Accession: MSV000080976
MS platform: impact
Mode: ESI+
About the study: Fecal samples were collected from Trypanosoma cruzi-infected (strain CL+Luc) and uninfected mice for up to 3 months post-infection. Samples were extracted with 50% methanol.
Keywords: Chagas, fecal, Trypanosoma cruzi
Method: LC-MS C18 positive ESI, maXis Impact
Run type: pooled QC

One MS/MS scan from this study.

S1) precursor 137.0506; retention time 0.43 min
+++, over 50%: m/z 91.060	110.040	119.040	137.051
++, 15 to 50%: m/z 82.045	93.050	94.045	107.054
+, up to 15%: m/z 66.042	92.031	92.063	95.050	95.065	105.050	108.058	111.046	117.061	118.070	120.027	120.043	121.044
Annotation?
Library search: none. No confident formula. Mass differences fit H2O to 119.040, HCN to 110.040, HNCO to 94.045.
